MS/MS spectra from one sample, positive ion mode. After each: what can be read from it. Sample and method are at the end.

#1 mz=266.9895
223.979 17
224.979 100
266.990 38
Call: Reads as inorganic or metal-containing ion. Estimated probability 0.80. Eluted at 67.9 min.

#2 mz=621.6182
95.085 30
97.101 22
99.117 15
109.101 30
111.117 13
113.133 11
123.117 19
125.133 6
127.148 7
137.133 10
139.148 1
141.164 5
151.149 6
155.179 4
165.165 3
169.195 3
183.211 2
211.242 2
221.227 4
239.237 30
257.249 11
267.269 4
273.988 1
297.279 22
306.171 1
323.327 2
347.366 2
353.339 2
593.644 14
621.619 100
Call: Tentative formulas, best first: C41H81O3+ (score 0.82, explains 92%). Top candidate: [M+H]+ of C41H80O3. If C41H81O3+: fragments: 297.279 C19H37O2+, 267.269 C18H35O+, 257.249 C16H33O2+, 239.237 C16H31O+, 221.227 C16H29+, 211.242 C15H31+, 183.211 C13H27+, 169.195 C12H25+, 165.165 C12H21+, 155.179 C11H23+, 151.149 C11H19+, 141.164 C10H21+, 139.148 C10H19+, 137.133 C10H17+, 127.148 C9H19+, 125.133 C9H17+, 123.117 C9H15+, 113.133 C8H17+, 111.117 C8H15+, 109.101 C8H13+, 99.117 C7H15+, 97.101 C7H13+, 95.085 C7H11+. Eluted at 68.1 min.

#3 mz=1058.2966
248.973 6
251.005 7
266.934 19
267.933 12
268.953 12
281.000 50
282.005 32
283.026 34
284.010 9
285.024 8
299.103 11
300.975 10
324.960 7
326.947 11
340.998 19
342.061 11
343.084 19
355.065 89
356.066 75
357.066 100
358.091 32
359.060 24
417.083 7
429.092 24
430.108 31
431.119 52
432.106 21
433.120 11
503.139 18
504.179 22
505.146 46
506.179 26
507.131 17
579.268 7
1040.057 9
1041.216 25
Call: Reads as siloxane background ion. This scan alone may not settle the call. Estimated probability 0.93. Eluted at 68.3 min.

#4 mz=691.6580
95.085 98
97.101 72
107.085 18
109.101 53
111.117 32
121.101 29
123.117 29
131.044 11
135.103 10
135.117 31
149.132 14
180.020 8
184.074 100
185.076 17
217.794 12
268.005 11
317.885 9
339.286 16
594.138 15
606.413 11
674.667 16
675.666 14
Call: Small ions: 149.132 C11H17+, 135.117 C10H15+, 123.117 C9H15+, 121.101 C9H13+, 111.117 C8H15+, 109.101 C8H13+, 97.101 C7H13+, 95.085 C7H11+. Eluted at 68.4 min.

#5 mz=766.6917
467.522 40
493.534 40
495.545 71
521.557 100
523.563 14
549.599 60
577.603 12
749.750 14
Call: Composition C47H92NO6+; not identified further. This scan alone may not settle the call. Eluted at 68.6 min.

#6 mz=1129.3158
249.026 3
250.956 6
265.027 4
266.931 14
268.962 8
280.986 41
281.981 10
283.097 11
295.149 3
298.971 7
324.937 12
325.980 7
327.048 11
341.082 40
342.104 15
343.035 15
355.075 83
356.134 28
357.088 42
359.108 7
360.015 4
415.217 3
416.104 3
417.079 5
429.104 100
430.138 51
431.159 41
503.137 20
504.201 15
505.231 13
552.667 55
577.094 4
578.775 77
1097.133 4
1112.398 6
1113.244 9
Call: Reads as siloxane background ion. This scan alone may not settle the call. Estimated probability 0.93. Eluted at 68.9 min.

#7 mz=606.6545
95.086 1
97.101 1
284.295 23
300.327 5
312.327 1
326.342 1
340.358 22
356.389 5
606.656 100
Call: Best ion formula, uncertain: C41H84NO+. Estimated probability 0.67. Eluted at 69.0 min.
Ranked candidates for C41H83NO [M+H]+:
  7% CCCCCCCCCCCCCCCCCCCCCC(=O)NCCCCCCCCCCCCCCCCCCC (in silico)
  5% CCCCCCCCCCCCCCCCCCCCCCCNC(=O)CCCCCCCCCCCCCCCCC (in silico)
  88% something else
Fragment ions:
  284.295 C18H38NO+
  300.327 C19H42NO+
  340.358 C22H46NO+
  356.389 C23H50NO+
  606.656 C41H84NO+ precursor

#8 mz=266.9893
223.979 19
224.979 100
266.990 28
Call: Reads as inorganic or metal-containing ion. Estimated probability 0.80. Eluted at 69.1 min.

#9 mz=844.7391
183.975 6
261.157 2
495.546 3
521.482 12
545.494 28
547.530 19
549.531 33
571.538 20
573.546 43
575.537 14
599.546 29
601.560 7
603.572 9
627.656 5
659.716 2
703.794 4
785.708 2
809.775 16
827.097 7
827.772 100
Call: Best ion formula, uncertain: C53H98NO6+. Eluted at 69.2 min.

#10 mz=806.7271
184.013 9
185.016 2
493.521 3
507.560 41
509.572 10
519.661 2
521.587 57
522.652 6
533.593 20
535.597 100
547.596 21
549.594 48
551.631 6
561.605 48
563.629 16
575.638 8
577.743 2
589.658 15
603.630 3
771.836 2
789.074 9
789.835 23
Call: Best ion formula, uncertain: C50H96NO6+. This scan alone may not settle the call. Eluted at 69.2 min.

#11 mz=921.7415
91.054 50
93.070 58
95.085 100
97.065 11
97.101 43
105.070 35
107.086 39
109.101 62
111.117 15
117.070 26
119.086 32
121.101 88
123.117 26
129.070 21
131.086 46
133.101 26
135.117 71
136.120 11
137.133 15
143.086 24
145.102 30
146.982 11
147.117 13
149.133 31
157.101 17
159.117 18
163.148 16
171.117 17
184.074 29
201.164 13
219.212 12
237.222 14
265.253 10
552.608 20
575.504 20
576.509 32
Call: Small ions: 171.117 C13H15+, 163.148 C12H19+, 159.117 C12H15+, 157.101 C12H13+, 149.133 C11H17+, 147.117 C11H15+, 145.102 C11H13+, 143.086 C11H11+, 137.133 C10H17+, 135.117 C10H15+, 133.101 C10H13+, 131.086 C10H11+, 129.070 C10H9+, 123.117 C9H15+, 121.101 C9H13+, 119.086 C9H11+, 117.070 C9H9+, 111.117 C8H15+, 109.101 C8H13+, 107.086 C8H11+, 105.070 C8H9+, 97.101 C7H13+, 97.065 C6H9O+, 95.085 C7H11+, 93.070 C7H9+, 91.054 C7H7+. Eluted at 69.3 min.

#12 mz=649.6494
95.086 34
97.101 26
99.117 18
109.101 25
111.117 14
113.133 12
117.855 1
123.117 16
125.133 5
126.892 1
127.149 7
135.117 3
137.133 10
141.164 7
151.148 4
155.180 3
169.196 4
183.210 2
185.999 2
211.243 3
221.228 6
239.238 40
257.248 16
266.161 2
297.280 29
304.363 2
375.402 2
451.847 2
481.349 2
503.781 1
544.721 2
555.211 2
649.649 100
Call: Best ion formula, uncertain: C43H85O3+. This ion alone may not settle the call. Estimated probability 0.55. Eluted at 69.3 min.
Fragment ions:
  95.086 C7H11+
  97.101 C7H13+
  99.117 C7H15+
  109.101 C8H13+
  111.117 C8H15+
  113.133 C8H17+
  123.117 C9H15+
  125.133 C9H17+
  127.149 C9H19+
  135.117 C10H15+
  137.133 C10H17+
  141.164 C10H21+
  151.148 C11H19+
  155.180 C11H23+
  169.196 C12H25+
  211.243 C15H31+
  239.238 C16H31O+
  257.248 C16H33O2+
  297.280 C19H37O2+
  649.649 C43H85O3+ precursor

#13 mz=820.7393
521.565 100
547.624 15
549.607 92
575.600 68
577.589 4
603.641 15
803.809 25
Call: Composition C51H98NO6+; not identified further. This scan alone may not settle the call. Estimated probability 0.96. Eluted at 69.5 min.
Fragment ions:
  521.565 C36H73O+

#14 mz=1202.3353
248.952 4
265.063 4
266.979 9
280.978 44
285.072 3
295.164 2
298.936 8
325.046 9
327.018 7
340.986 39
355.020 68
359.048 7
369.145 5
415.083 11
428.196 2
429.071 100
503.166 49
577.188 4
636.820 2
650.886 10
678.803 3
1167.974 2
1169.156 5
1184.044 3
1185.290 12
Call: Reads as siloxane background ion. This scan alone may not settle the call. Estimated probability 0.93. Eluted at 69.6 min.

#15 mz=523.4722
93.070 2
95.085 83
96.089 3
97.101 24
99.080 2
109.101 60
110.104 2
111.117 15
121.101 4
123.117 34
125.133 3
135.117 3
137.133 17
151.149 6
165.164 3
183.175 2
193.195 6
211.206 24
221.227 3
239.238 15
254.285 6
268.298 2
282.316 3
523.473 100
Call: Best ion formula, uncertain: C33H63O4+. Eluted at 69.6 min.
Fragment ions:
  95.085 C7H11+
  97.101 C7H13+
  109.101 C8H13+
  111.117 C8H15+
  121.101 C9H13+
  123.117 C9H15+
  125.133 C9H17+
  137.133 C10H17+
  151.149 C11H19+
  193.195 C14H25+
  211.206 C14H27O+
  221.227 C16H29+
  239.238 C16H31O+
  523.473 C33H63O4+ precursor

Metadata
Organism or sample type: Homo sapiens
Mass spectrometer: LTQ Orbitrap Velos
Study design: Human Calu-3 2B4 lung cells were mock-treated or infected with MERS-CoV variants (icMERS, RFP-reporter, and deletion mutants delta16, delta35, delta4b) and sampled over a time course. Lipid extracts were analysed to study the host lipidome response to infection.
Material: Calu-3 2B4 cells
Method: lipidomics, positive mode
Time: 0 hours
Treatment: icMERS-CoV infection
Title: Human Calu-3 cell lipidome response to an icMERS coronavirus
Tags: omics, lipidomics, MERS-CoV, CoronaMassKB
